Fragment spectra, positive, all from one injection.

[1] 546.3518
* 104.106 : 100.0% "C5H14NO+"
* 184.073 : 62.8%
* 487.279 : 31.2%
* 86.096 : 19.8% "C5H12N+"
* 146.981 : 13.3% "C2H5NaO4P+"
* 341.305 : 8.8%
* 95.085 : 4.5% "C7H11+"
Interpretation: Tentatively the lipid LPC 18:0 (C26H54NO7P, [M+Na]+). Eluted at 834 s.

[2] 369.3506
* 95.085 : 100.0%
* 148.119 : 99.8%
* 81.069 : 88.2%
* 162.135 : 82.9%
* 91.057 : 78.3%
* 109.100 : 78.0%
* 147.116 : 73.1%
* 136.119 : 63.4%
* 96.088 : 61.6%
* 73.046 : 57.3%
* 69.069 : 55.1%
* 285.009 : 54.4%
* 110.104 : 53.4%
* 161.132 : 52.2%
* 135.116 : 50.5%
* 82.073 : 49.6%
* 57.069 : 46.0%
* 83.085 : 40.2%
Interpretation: Best ion formula, uncertain: C27H45+. Some main peaks are unassigned, so the spectrum may be mixed. Eluted at 836 s.

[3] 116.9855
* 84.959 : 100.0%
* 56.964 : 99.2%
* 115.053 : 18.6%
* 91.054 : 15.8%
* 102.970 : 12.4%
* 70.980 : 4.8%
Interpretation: Likely inorganic or metal-containing ion. Eluted at 837 s.

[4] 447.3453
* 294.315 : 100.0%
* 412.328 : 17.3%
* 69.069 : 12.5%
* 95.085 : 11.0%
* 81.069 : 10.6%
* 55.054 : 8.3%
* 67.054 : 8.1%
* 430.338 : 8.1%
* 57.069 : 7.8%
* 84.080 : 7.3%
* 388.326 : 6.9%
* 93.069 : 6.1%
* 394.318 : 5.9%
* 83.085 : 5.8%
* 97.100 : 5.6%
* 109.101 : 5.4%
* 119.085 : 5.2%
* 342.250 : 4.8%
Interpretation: Composition C28H47O4+; not identified further. This scan alone may not settle the call. Eluted at 837 s.

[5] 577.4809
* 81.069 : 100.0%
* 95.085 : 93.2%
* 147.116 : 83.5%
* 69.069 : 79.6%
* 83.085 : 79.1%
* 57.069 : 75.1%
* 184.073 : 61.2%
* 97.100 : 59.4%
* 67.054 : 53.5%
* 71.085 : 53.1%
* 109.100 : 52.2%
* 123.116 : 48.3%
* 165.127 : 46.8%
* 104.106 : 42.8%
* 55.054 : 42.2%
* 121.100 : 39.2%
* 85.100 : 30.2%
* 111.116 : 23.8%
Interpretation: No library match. No formula scored well. Low-mass fragments fit 147.116 C11H15+, 123.116 C9H15+, 121.100 C9H13+, 111.116 C8H15+, 109.100 C8H13+, 104.106 C5H14NO+, 97.100 C7H13+, 95.085 C7H11+, 85.100 C6H13+, 83.085 C6H11+, 81.069 C6H9+, 71.085 C5H11+, 69.069 C5H9+, 67.054 C5H7+, 57.069 C4H9+, 55.054 C4H7+. Eluted at 838 s.

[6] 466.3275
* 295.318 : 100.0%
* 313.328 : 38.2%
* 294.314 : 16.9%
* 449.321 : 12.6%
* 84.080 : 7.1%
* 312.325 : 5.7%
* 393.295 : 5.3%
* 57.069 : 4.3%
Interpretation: Best ion formula, uncertain: C23H49NO6P+. Some main peaks are unassigned, so the spectrum may be mixed. Eluted at 838 s.

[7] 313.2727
* 57.069 : 100.0% "C4H9+"
* 71.085 : 48.4% "C5H11+"
* 57.033 : 32.3% "C3H5O+"
* 85.100 : 27.2% "C6H13+"
* 58.073 : 26.6%
* 95.085 : 23.2% "C7H11+"
* 72.088 : 21.0%
* 81.069 : 17.0% "C6H9+"
* 83.085 : 14.7% "C6H11+"
* 69.069 : 12.7% "C5H9+"
* 300.061 : 12.3%
* 86.104 : 12.1%
* 67.054 : 11.7% "C5H7+"
* 55.054 : 11.4% "C4H7+"
* 96.088 : 11.0%
* 109.100 : 8.7% "C8H13+"
* 82.072 : 6.6%
* 110.104 : 6.6%
Interpretation: Tentatively the lipid MG 16:0 (C19H38O4, [M+H-H2O]+). Eluted at 839 s.

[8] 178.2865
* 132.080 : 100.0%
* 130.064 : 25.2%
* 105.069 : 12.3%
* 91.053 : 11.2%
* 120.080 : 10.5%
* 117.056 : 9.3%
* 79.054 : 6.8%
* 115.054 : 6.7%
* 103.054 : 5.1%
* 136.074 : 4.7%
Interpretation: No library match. No formula scored well. Eluted at 839 s.

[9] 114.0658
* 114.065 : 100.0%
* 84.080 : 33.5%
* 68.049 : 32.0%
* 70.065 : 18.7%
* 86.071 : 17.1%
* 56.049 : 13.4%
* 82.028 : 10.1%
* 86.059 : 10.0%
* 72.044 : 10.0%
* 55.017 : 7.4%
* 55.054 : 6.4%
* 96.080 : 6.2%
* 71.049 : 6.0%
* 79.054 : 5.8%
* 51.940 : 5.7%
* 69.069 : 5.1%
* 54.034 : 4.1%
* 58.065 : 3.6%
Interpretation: Likely formula C4H7N3O ([M+H]+, ion C4H8N3O+). Eluted at 840 s.

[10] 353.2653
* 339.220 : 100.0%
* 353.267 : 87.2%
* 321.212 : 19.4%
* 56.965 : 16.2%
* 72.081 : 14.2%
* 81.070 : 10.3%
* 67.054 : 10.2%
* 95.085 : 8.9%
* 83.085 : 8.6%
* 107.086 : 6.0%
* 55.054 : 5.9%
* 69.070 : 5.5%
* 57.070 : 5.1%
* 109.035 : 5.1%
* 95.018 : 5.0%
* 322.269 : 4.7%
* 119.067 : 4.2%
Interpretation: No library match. No formula scored well. Low-mass fragments fit 83.085 C6H11+, 81.070 C6H9+, 72.081 C4H10N+, 67.054 C5H7+, 57.070 C4H9+, 55.054 C4H7+. Eluted at 843 s.

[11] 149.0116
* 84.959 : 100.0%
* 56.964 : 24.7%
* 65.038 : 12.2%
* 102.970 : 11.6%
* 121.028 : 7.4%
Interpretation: Reads as calcium adduct ion (CaC3H9O4+). This scan alone may not settle the call. Eluted at 843 s.

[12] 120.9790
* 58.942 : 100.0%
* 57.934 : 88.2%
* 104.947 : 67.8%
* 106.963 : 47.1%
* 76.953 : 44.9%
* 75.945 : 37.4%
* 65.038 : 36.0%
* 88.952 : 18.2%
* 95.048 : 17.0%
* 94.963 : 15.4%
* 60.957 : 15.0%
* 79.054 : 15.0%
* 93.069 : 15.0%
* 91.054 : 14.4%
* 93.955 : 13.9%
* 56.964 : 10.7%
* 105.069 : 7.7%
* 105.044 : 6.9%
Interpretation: Likely inorganic or metal-containing ion. Eluted at 843 s.

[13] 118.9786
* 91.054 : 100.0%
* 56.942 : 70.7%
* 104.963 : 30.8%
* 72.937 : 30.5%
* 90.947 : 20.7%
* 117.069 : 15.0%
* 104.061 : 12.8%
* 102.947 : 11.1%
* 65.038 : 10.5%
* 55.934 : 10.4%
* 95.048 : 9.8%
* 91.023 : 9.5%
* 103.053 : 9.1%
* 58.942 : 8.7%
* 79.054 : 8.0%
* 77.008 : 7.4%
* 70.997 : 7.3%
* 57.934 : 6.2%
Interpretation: Reads as iron adduct ion (FeC2H7O2+). Eluted at 844 s.

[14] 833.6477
* 184.073 : 100.0%
* 86.096 : 43.2% "C5H12N+"
* 650.586 : 30.6%
* 146.981 : 25.2% "C2H5NaO4P+"
* 185.076 : 11.0%
* 124.999 : 10.5%
* 774.579 : 8.9%
* 71.072 : 5.3%
* 60.080 : 4.1% "C3H10N+"
Interpretation: Best ion formula, uncertain: C47H91N2NaO6P+. Eluted at 844 s.

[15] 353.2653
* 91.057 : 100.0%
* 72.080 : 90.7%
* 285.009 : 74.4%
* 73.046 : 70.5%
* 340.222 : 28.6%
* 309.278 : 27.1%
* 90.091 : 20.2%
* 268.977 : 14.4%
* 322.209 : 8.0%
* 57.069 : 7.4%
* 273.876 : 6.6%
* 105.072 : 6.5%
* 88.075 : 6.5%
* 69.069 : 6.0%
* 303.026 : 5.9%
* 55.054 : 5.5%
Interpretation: Best ion formula, uncertain: C19H38NaO4+. This scan alone may not settle the call. Some main peaks are unassigned, so the spectrum may be mixed. Eluted at 845 s.

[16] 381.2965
* 81.069 : 100.0% "C6H9+"
* 95.085 : 66.4% "C7H11+"
* 57.070 : 66.1% "C4H9+"
* 247.242 : 60.0%
* 161.096 : 39.1%
* 109.101 : 36.6% "C8H13+"
* 175.111 : 36.1%
* 135.116 : 34.4% "C10H15+"
* 71.085 : 29.1% "C5H11+"
* 107.085 : 28.7% "C8H11+"
* 163.148 : 28.4% "C12H19+"
* 69.069 : 25.7% "C5H9+"
* 83.085 : 25.3% "C6H11+"
* 97.064 : 19.6% "C6H9O+"
* 121.101 : 19.5% "C9H13+"
* 67.054 : 18.8% "C5H7+"
* 93.069 : 18.5% "C7H9+"
* 149.096 : 17.5% "C10H13O+"
Interpretation: Likely the lipid MG 18:0 (C21H42O4, [M+Na]+). This ion alone may not settle the call. Eluted at 847 s.

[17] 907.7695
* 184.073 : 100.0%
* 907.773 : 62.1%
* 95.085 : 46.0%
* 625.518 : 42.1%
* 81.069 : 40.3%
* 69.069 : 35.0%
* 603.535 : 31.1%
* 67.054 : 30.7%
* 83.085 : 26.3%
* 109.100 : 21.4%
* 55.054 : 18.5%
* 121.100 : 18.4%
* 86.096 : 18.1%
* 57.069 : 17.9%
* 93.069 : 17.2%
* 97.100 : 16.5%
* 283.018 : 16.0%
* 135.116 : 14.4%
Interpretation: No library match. No formula scored well. Low-mass fragments fit 135.116 C10H15+, 121.100 C9H13+, 109.100 C8H13+, 97.100 C7H13+, 95.085 C7H11+, 93.069 C7H9+, 86.096 C5H12N+, 83.085 C6H11+, 81.069 C6H9+, 69.069 C5H9+, 67.054 C5H7+, 57.069 C4H9+, 55.054 C4H7+. Eluted at 847 s.

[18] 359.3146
* 57.069 : 100.0% "C4H9+"
* 313.204 : 82.9%
* 71.085 : 73.0% "C5H11+"
* 95.085 : 45.5% "C7H11+"
* 85.100 : 39.2% "C6H13+"
* 331.215 : 36.9%
* 81.069 : 29.3% "C6H9+"
* 109.100 : 21.2% "C8H13+"
* 97.100 : 21.1% "C7H13+"
* 341.304 : 19.9%
* 295.194 : 16.7%
* 67.054 : 16.6% "C5H7+"
* 83.085 : 16.6% "C6H11+"
* 69.069 : 15.2% "C5H9+"
* 344.976 : 11.8%
* 55.054 : 10.9% "C4H7+"
* 123.116 : 9.7% "C9H15+"
* 57.033 : 7.7% "C3H5O+"
Interpretation: Likely the lipid MG 18:0 (C21H42O4, [M+H]+). Eluted at 848 s.

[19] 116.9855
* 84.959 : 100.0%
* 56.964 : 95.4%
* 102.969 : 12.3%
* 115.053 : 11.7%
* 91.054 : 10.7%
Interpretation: Likely inorganic or metal-containing ion. Eluted at 849 s.

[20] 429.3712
* 165.090 : 100.0% "C10H13O2+"
* 359.029 : 36.8%
* 91.057 : 34.7%
* 73.046 : 30.0%
* 429.374 : 24.5% "precursor"
* 57.070 : 22.4% "C4H9+"
* 167.055 : 21.9%
* 163.111 : 20.3% "C11H15O+"
* 205.122 : 15.7% "C13H17O2+"
* 71.085 : 14.8% "C5H11+"
* 367.195 : 13.4%
* 191.106 : 12.9% "C12H15O2+"
* 177.090 : 12.6% "C11H13O2+"
* 149.044 : 11.8%
* 149.096 : 10.5% "C10H13O+"
* 360.030 : 10.2%
* 86.096 : 9.7%
* 219.137 : 8.7% "C14H19O2+"
Interpretation: Best ion formula, uncertain: C29H49O2+. Eluted at 850 s.
Candidates, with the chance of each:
Cc1c(C)c2c(c(C)c1O)C=CC(C)(CCCC(C)CCCC(C)CCCC(C)C)O2 as [M+H]+, p=0.14
Cc1c(C)c2c(c(C)c1O)CCC(C)(CCCC(C)CCCC(C)CCCC(C)(C)O)O2 as [M+H-H2O]+, p=0.09
none of these, p=0.77

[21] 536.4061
* 104.106 : 100.0% "C5H14NO+"
* 105.110 : 21.7%
* 184.073 : 18.3% "C5H15NO4P+"
* 86.096 : 11.6% "C5H12N+"
* 124.999 : 7.2% "C2H6O4P+"
* 60.080 : 5.2% "C3H10N+"
* 185.076 : 4.0%
Interpretation: Likely the lipid LPC O-20:1 (C28H58NO6P, [M+H]+). Eluted at 851 s.

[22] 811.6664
* 184.073 : 100.0% "C5H15NO4P+"
* 86.096 : 15.1% "C5H12N+"
* 185.076 : 14.0%
* 124.999 : 8.6% "C2H6O4P+"
* 186.077 : 4.8%
Interpretation: Likely the lipid SM 42:3;O2 (C47H91N2O6P, [M+H]+). Eluted at 851 s.

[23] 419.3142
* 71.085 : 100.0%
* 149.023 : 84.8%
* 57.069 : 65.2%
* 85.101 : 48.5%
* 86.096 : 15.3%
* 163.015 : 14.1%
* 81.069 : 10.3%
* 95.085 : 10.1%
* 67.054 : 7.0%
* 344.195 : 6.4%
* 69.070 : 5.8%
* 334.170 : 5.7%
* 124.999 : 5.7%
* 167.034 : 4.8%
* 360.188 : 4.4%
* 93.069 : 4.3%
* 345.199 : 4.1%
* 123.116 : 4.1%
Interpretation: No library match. No formula scored well. Low-mass fragments fit 95.085 C7H11+, 86.096 C5H12N+, 85.101 C6H13+, 81.069 C6H9+, 71.085 C5H11+, 69.070 C5H9+, 67.054 C5H7+, 57.069 C4H9+. Eluted at 852 s.

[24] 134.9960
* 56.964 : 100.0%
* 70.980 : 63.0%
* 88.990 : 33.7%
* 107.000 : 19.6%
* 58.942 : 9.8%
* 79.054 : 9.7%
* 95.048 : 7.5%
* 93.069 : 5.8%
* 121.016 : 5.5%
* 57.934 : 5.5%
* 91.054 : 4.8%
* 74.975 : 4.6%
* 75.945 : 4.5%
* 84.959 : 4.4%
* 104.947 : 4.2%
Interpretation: Reads as calcium adduct ion (CaC2H7O4+). Eluted at 853 s.

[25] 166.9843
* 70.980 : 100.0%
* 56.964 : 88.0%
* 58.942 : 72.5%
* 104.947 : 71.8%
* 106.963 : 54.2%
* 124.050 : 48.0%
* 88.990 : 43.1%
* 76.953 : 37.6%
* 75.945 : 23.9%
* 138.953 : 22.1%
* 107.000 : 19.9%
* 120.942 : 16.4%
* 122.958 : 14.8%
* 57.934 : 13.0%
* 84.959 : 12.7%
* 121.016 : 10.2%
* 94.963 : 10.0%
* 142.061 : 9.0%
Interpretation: Likely inorganic or metal-containing ion. Eluted at 853 s.

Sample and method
Species: Homo sapiens
Mass spectrometer: Orbitrap Fusion Lumos
Sample metadata: method: C18 HSS T3, positive mode; group: suite 2 material C; extract: cold ethanol protein precipitation; material: plasma (NIST RM 8231 suite)
Project: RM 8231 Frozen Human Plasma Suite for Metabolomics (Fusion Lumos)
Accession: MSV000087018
